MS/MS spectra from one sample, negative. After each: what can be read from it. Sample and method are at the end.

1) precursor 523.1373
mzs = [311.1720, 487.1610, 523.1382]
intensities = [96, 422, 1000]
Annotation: Tentative composition C25H28ClO10-. Estimated probability 0.83.
Fragment ions: 487.1610 C25H27O10- (loss of HCl); 523.1382 precursor

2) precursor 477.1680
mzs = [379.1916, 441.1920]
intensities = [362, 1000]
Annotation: Ion formula C25H30ClO7-; adduct and structure open. Estimated probability 0.97.
Fragment ions: 379.1916 C24H27O4- (loss of CH3ClO3); 441.1920 C25H29O7- (loss of HCl)

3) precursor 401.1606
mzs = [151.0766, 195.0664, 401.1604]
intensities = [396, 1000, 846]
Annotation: C22H25O7-; most likely C22H26O7 as [M-H]-. No structure assigned. Likely class: Depsides and depsidones. Estimated probability 0.99.
Fragment ions: 151.0766 C9H11O2-; 195.0664 C10H11O4-; 401.1604 precursor

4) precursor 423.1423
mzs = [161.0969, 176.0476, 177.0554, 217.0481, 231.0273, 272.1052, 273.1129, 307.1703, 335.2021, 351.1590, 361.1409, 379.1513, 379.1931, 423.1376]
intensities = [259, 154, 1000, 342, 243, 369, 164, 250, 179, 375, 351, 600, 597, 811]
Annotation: By mass alone: 161.0969 C11H13O-.

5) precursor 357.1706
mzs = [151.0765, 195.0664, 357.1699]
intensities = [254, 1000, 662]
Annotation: Ion formula C21H25O5-; adduct and structure open. May be an in-source fragment. Estimated probability 1.00.
Fragment ions: 151.0765 C9H11O2-; 195.0664 C10H11O4-; 357.1699 precursor

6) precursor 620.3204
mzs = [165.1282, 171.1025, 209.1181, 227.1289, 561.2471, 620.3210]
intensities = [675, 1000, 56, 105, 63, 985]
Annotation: Tentative composition C29H51NO11P-.
Fragment ions: 165.1282 C11H17O-; 171.1025 C9H15O3-; 209.1181 C12H17O3-; 227.1289 C12H19O4-; 561.2471 C26H42O11P- (loss of C3H9N); 620.3210 precursor

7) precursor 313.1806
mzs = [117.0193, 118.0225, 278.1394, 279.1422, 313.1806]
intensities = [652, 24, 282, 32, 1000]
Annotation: Ion formula C20H25O3-; adduct and structure open. May be an in-source fragment.

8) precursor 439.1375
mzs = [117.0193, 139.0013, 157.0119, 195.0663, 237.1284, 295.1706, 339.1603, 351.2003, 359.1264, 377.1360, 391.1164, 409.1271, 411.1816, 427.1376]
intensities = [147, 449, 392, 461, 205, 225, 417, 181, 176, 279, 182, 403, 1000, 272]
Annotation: C22H24NaO8-; most likely C22H26O8 as [M+Na-2H]-. No structure assigned. Another ion of the same compound would help confirm this. Estimated probability 0.73.
Fragment ions: 117.0193 C4H5O4-; 139.0013 C4H4NaO4-; 157.0119 C4H6NaO5-; 195.0663 C10H11O4-; 237.1284 C17H17O-; 359.1264 C21H20NaO4- (loss of CH4O4); 391.1164 C21H20NaO6- (loss of CH4O2); 409.1271 C21H22NaO7- (loss of CH2O)

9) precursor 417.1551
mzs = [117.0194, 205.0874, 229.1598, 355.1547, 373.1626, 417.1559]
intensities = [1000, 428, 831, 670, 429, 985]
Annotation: Tentative composition C22H25O8-. Estimated probability 0.68.
Fragment ions: 117.0194 C4H5O4-; 205.0874 C12H13O3-; 229.1598 C16H21O-; 355.1547 C21H23O5- (loss of CH2O3); 417.1559 precursor

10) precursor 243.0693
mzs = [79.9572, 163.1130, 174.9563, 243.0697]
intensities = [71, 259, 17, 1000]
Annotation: C11H15O4S-; most likely C11H16O4S as [M-H]-. No structure assigned. Estimated probability 0.83.
Fragment ions: 163.1130 C11H15O- (loss of SO3); 243.0697 precursor

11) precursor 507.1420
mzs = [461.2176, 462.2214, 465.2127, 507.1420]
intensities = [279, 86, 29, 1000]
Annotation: Tentative composition C25H28ClO9-. Another ion of the same compound would help confirm this.

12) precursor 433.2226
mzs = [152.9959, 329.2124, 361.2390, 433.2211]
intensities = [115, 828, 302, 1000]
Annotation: Tentative composition C24H33O7-. Another ion of the same compound would help confirm this. Estimated probability 0.87.
Fragment ions: 329.2124 C21H29O3-; 361.2390 C22H33O4- (loss of C2O3); 433.2211 precursor

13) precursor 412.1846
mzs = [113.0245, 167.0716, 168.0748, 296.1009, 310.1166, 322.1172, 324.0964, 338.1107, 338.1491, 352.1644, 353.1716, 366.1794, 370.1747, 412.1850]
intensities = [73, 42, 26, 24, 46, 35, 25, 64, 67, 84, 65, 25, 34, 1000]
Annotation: Ion formula C24H27O6-; adduct and structure open. What was isolated is the M+1 isotope of that ion.

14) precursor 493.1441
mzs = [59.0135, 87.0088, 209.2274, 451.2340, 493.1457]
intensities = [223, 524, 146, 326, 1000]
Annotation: Tentative composition C25H28ClO8-. What was isolated is the M+2 isotope of that ion. Estimated probability 0.58.

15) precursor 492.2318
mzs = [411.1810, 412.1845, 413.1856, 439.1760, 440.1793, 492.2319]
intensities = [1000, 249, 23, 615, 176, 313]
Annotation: Tentative composition C26H35O9-. What was isolated is the M+1 isotope of that ion. Estimated probability 0.81.

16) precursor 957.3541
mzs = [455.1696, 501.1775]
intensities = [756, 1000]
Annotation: Ion formula C51H57O18-; adduct and structure open. Another ion of the same compound would help confirm this. Estimated probability 0.91.
Fragment ions: 501.1775 C26H29O10-

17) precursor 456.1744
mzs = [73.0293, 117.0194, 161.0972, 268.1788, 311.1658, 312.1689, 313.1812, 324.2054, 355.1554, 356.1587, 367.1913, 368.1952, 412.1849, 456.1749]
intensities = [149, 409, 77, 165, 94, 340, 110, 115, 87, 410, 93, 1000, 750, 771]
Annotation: Neutral losses: CO2 to 412.1849. By mass alone: 117.0194 C4H5O4-, 73.0293 C3H5O2-.

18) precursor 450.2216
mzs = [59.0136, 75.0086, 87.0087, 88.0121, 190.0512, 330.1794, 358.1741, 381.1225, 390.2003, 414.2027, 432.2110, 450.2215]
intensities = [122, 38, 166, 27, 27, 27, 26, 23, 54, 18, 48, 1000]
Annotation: Ion formula C24H33O8-; adduct and structure open. What was isolated is the M+1 isotope of that ion. Estimated probability 0.98.

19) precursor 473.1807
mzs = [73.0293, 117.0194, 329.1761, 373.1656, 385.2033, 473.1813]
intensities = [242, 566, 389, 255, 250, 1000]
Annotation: C25H29O9-; most likely C25H30O9 as [M-H]-. No structure assigned. Estimated probability 0.77.
Fragment ions: 73.0293 C3H5O2-; 117.0194 C4H5O4-; 329.1761 C20H25O4-; 373.1656 C21H25O6-; 385.2033 C23H29O5- (loss of C2O4); 473.1813 precursor

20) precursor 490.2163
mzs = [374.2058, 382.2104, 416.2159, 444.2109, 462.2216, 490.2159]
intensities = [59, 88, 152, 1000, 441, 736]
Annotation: Ion formula C26H33O9-; adduct and structure open. What was isolated is the M+1 isotope of that ion.

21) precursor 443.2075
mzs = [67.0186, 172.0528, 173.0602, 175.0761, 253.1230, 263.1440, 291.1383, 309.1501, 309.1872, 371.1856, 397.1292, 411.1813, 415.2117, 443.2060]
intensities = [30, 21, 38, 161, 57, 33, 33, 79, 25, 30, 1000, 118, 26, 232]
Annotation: Tentative composition C25H31O7-. Some main peaks are unassigned, so the spectrum may be mixed.

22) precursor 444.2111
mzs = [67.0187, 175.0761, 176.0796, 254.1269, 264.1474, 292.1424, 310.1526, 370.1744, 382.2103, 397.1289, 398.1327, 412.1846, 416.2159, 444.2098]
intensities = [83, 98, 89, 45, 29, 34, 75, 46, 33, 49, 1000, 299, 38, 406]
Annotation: Neutral losses: CH4O to 412.1846. By mass alone: 67.0187 C4H3O-.

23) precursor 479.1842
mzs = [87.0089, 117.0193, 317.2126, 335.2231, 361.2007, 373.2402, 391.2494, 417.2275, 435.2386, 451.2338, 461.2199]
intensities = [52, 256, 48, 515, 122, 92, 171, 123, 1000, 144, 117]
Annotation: By mass alone: 117.0193 C4H5O4-, 87.0089 C3H3O3-.

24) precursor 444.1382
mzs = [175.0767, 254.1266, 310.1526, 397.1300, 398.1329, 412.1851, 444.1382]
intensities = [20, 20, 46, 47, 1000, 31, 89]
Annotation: Ion formula C23H23O9-; adduct and structure open. What was isolated is the M+1 isotope of that ion.

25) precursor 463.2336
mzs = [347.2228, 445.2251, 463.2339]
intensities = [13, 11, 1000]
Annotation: C25H35O8-; most likely C25H36O8 as [M-H]-. No structure assigned. Estimated probability 0.86.
Fragment ions: 347.2228 C21H31O4-; 463.2339 precursor

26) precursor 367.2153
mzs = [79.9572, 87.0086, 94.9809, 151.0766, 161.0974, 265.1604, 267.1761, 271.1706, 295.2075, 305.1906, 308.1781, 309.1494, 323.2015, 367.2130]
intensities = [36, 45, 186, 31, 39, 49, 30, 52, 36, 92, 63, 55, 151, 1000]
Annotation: By mass alone: 151.0766 C9H11O2-, 87.0086 C3H3O3-.

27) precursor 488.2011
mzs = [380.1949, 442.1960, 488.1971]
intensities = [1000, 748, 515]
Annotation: Tentative composition C26H31O9-. What was isolated is the M+1 isotope of that ion.

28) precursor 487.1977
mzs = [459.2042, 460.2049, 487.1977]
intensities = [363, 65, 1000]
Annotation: Tentative composition C26H31O9-. This scan alone may not settle the call.

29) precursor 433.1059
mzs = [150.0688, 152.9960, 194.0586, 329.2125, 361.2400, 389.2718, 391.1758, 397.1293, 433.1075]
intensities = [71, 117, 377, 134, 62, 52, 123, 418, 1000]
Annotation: C22H22ClO7-; most likely C22H22O7 as [M+Cl]-. No structure assigned. Another ion of the same compound would help confirm this. Estimated probability 0.83.
Fragment ions: 150.0688 C9H10O2-•; 152.9960 C4H6ClO4-; 194.0586 C10H10O4-•; 397.1293 C22H21O7- (loss of HCl); 433.1075 precursor
